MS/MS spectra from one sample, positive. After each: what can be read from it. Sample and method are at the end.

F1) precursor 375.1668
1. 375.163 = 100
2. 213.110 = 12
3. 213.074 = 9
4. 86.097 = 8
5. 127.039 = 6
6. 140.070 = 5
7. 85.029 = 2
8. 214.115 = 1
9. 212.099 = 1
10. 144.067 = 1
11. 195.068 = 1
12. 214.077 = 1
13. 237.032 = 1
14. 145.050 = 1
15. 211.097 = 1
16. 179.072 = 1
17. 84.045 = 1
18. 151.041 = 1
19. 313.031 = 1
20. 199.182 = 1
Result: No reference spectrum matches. No formula scored well. Small ions: 127.039 C6H7O3+, 86.097 C5H12N+, 85.029 C4H5O2+, 84.045 C4H6NO+. RT = 1.4 min

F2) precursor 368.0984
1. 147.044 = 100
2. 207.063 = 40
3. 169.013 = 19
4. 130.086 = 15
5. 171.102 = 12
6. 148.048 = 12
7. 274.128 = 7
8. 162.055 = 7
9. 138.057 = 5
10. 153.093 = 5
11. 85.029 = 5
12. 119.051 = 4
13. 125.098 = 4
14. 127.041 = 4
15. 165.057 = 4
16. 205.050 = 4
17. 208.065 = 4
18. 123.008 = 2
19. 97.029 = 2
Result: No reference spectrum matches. No formula scored well. Small ions: 171.102 C9H15O3+, 130.086 C6H12NO2+. RT = 1.6 min

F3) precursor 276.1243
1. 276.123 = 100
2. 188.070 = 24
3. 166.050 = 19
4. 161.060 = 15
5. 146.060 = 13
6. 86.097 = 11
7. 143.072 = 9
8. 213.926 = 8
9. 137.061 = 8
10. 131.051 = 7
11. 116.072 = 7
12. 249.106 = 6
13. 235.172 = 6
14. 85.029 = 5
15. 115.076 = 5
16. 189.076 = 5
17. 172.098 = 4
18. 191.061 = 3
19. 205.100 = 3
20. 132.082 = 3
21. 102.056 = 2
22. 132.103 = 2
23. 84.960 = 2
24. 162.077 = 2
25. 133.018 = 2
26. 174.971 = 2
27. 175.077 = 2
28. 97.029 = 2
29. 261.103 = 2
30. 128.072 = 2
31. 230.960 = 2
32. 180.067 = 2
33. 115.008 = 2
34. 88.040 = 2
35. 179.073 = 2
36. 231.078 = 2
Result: Best ion formula, uncertain: C15H18NO4+. A better scan would help confirm this. RT = 1.7 min.
Assigned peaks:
- 85.029: C4H5O2+
- 86.097: C5H12N+
- 88.040: C3H6NO2+
- 97.029: C5H5O2+
- 102.056: C4H8NO2+
- 115.076: C6H11O2+
- 143.072: C10H9N+•
- 146.060: C9H8NO+
- 161.060: C10H9O2+
- 166.050: C8H8NO3+
- 180.067: C9H10NO3+
- 188.070: C11H10NO2+
- 276.123: precursor

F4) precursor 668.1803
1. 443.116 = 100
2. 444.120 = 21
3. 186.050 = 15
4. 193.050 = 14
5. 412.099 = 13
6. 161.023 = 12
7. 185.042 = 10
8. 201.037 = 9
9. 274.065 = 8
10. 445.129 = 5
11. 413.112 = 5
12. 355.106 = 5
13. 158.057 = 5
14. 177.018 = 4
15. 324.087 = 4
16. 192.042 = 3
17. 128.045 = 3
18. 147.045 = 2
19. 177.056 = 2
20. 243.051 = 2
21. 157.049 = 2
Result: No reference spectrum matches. Tentative formulas, best first: C27H35NNaO17+ (97% of fragment height). RT = 1.9 min

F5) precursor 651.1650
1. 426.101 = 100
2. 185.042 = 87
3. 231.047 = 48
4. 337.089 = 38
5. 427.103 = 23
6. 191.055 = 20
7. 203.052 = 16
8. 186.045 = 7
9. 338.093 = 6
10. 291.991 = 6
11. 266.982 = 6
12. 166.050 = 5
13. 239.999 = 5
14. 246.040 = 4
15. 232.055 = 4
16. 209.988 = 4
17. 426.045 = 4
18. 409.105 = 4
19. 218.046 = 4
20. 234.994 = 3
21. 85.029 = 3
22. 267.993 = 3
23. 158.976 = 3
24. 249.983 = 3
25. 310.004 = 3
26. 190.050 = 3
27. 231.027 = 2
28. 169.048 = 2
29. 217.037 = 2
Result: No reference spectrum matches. No formula scored well. RT = 2.1 min

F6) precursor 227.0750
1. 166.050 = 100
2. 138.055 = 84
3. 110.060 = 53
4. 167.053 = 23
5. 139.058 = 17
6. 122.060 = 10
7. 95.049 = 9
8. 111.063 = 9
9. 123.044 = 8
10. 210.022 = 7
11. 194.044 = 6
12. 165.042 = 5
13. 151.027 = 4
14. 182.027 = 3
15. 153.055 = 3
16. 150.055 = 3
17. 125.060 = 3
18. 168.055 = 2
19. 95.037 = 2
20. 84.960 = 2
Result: Reads as metal adduct ion. RT = 2.1 min

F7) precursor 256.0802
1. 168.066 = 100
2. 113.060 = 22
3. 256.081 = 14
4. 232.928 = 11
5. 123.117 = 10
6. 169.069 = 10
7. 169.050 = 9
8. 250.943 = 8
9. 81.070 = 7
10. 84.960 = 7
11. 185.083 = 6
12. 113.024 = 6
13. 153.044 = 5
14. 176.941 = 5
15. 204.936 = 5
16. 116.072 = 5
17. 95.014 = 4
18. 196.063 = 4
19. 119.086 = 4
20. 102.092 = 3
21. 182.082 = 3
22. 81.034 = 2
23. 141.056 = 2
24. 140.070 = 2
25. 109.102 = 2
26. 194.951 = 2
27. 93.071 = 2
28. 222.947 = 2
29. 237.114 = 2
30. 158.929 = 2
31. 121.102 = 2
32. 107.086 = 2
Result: Best ion formula, uncertain: C11H14NO6+. A better scan would help confirm this. RT = 2.2 min.
Assigned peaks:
- 81.070: C6H9+
- 95.014: C5H3O2+
- 113.060: C6H9O2+
- 168.066: C8H10NO3+
- 169.050: C8H9O4+
- 256.081: precursor

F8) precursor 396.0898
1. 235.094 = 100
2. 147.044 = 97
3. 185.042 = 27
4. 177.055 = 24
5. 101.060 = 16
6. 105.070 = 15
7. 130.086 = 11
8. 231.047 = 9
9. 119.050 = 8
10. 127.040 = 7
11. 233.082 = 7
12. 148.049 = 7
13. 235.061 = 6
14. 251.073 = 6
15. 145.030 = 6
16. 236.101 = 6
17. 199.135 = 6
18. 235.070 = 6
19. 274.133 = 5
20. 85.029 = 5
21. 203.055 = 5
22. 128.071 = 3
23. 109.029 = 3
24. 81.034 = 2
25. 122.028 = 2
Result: Tentatively DIMBOA + O-Hex, COc1ccc2c(c1)OC(OC1OC(CO)C(O)C(O)C1O)C(=O)N2O or a related isomer (C15H19NO10, [M+Na]+). A better scan would help confirm this. RT = 2.3 min.
Assigned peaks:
- 101.060: C5H9O2+
- 105.070: C8H9+
- 130.086: C6H12NO2+
- 147.044: C9H7O2+
- 177.055: C10H9O3+
- 185.042: C6H10NaO5+
- 203.055: C8H11O6+
- 231.047: C7H12NaO7+
- 235.061: C12H11O5+
- 235.094: C11H16NaO4+
Chance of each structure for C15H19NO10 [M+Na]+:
- DIMBOA + O-Hex, COc1ccc2c(c1)OC(OC1OC(CO)C(O)C(O)C1O)C(=O)N2O (56%)
- other (44%)

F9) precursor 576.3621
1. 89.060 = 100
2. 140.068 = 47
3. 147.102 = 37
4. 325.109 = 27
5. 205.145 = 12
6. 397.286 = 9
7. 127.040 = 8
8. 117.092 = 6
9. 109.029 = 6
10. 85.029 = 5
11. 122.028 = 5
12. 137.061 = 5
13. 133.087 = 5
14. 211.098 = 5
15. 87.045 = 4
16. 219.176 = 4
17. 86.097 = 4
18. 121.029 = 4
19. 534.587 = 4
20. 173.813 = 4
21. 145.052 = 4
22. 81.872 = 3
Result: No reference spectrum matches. No formula scored well. Small ions: 147.102 C7H15O3+, 109.029 C6H5O2+, 89.060 C4H9O2+, 85.029 C4H5O2+. RT = 2.7 min

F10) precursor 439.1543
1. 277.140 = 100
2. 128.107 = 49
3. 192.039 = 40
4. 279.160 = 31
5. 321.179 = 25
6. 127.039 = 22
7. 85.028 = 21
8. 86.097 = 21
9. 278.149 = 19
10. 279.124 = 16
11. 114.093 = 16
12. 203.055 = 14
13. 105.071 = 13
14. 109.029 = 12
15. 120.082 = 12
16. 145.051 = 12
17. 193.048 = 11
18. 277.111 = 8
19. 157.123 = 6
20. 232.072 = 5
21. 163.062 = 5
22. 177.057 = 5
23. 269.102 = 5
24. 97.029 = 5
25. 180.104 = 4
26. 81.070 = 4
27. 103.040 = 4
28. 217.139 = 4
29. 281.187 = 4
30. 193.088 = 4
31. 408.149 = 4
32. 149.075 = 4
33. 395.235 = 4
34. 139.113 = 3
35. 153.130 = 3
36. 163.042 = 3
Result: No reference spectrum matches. No formula scored well. Small ions: 128.107 C7H14NO+, 120.082 C8H10N+, 109.029 C6H5O2+, 86.097 C5H12N+, 85.028 C4H5O2+. RT = 2.7 min

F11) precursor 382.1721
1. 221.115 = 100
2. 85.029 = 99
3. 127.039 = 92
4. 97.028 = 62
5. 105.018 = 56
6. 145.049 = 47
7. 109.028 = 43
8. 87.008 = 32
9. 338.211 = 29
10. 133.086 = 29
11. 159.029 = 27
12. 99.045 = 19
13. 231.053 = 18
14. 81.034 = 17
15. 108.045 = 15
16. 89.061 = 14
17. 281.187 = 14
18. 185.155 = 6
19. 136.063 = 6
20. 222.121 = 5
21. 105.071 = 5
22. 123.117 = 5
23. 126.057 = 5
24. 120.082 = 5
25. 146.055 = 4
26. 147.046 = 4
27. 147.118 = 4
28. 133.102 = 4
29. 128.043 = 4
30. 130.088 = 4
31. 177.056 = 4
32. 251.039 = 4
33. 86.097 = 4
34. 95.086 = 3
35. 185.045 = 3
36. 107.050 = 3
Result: Likely formula C15H24O10 ([M+NH4]+, ion C15H28NO10+). RT = 2.7 min.
Assigned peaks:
- 81.034: C5H5O+
- 85.029: C4H5O2+
- 87.008: C3H3O3+
- 89.061: C4H9O2+
- 97.028: C5H5O2+
- 99.045: C5H7O2+
- 105.018: C3H5O4+
- 109.028: C6H5O2+
- 123.117: C9H15+
- 127.039: C6H7O3+
- 133.086: C6H13O3+
- 145.049: C6H9O4+
- 159.029: C6H7O5+

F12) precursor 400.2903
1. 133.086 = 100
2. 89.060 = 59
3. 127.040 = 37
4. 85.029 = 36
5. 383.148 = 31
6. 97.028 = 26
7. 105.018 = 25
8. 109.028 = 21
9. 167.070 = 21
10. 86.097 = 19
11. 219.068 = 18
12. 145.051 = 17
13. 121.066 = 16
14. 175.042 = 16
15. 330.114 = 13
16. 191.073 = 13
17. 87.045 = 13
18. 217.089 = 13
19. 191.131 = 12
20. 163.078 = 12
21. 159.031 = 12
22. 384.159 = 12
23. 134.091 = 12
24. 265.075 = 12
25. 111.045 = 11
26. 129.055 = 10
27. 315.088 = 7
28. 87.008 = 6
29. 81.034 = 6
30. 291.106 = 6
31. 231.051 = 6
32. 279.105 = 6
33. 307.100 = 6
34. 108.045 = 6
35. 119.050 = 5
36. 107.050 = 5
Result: Likely formula C18H38O8 ([M+NH4]+, ion C18H42NO8+). Likely class: Organooxygen compounds. A better scan would help confirm this. RT = 2.8 min.
Assigned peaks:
- 81.034: C5H5O+
- 85.029: C4H5O2+
- 87.008: C3H3O3+
- 87.045: C4H7O2+
- 89.060: C4H9O2+
- 97.028: C5H5O2+
- 105.018: C3H5O4+
- 107.050: C7H7O+
- 109.028: C6H5O2+
- 111.045: C6H7O2+
- 129.055: C6H9O3+
- 133.086: C6H13O3+
- 167.070: C9H11O3+
- 191.131: C12H17NO+•
Chance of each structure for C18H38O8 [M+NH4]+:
- CC(O)COC(C)COC(C)COC(C)COCCOCCOCCO (in silico) (7%)
- CC(CO)OCC(C)OCC(C)OCC(C)OCCOCCOCCO (in silico) (5%)
- other (88%)

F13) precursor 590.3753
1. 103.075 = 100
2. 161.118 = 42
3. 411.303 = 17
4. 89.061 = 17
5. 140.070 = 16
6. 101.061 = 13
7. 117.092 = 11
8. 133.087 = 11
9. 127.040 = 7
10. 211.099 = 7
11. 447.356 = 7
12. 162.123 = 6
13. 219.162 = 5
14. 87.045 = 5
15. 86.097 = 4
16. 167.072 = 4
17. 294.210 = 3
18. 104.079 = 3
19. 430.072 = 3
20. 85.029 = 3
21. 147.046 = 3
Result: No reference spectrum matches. No formula scored well. Small ions: 161.118 C8H17O3+, 127.040 C6H7O3+, 117.092 C6H13O2+, 101.061 C5H9O2+, 89.061 C4H9O2+, 87.045 C4H7O2+. RT = 2.9 min

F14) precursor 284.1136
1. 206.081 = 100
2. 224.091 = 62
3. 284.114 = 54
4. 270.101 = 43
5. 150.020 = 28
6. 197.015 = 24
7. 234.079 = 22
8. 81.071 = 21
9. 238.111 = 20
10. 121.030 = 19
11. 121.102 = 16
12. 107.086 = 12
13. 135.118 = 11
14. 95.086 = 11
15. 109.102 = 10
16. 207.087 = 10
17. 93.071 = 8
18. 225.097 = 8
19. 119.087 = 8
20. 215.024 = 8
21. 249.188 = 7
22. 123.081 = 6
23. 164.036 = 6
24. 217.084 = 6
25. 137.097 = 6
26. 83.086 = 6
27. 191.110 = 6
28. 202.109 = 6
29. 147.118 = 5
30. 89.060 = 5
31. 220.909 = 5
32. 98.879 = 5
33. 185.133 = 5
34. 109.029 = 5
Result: Best ion formula, uncertain: C13H18NO6+. RT = 3.0 min.
Assigned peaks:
- 81.071: C6H9+
- 83.086: C6H11+
- 89.060: C4H9O2+
- 93.071: C7H9+
- 95.086: C7H11+
- 107.086: C8H11+
- 109.102: C8H13+
- 121.102: C9H13+
- 123.081: C8H11O+
- 206.081: C11H12NO3+
- 224.091: C11H14NO4+
- 284.114: precursor

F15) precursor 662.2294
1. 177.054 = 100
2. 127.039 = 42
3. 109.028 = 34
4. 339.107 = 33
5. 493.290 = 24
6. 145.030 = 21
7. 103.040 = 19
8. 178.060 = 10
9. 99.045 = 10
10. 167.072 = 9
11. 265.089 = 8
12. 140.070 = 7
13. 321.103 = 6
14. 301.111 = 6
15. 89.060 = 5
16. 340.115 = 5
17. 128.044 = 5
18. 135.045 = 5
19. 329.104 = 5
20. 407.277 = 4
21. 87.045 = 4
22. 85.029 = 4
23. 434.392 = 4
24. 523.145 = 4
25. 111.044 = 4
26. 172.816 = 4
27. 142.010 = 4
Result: Tentatively COc1cc(C=CC(=O)OC2C(O)C(CO)OC2(COC(C)=O)OC2OC(COC(C)=O)C(O)C(O)C2OC(C)=O)ccc1O or a related isomer (C28H36O17, [M+NH4]+). Likely class: Carboxylic acids and derivatives. RT = 3.0 min.
Assigned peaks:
- 85.029: C4H5O2+
- 87.045: C4H7O2+
- 89.060: C4H9O2+
- 99.045: C5H7O2+
- 103.040: C4H7O3+
- 109.028: C6H5O2+
- 111.044: C6H7O2+
- 127.039: C6H7O3+
- 177.054: C10H9O3+
- 321.103: C9H21O12+
- 329.104: C18H17O6+
- 339.107: C16H19O8+

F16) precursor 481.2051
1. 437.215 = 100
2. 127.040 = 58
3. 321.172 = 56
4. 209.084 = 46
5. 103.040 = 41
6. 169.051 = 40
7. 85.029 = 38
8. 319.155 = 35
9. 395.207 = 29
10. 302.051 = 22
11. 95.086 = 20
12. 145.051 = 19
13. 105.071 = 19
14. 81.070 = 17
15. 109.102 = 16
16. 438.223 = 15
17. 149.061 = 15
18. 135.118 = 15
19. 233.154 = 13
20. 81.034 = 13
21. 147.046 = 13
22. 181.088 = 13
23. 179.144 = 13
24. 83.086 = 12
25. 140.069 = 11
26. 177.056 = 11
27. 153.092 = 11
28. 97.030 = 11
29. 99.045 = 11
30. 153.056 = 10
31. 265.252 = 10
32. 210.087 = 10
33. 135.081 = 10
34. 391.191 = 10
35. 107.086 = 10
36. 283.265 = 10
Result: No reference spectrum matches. No formula scored well. Neutral losses: CO2 to 437.215. Small ions: 135.118 C10H15+, 109.102 C8H13+, 107.086 C8H11+, 103.040 C4H7O3+, 99.045 C5H7O2+, 95.086 C7H11+, 85.029 C4H5O2+, 83.086 C6H11+, 81.070 C6H9+, 81.034 C5H5O+. RT = 3.0 min

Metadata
Sample origin: Zea mays with Bacillus subtilis
Instrument: Q-Exactive
Preparation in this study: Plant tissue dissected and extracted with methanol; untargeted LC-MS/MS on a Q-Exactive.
Material: corn plant tissue
Treatment: Bacillus subtilis inoculation
Extract: methanol
Data set: Corn-Bacillus Interaction V
Tags: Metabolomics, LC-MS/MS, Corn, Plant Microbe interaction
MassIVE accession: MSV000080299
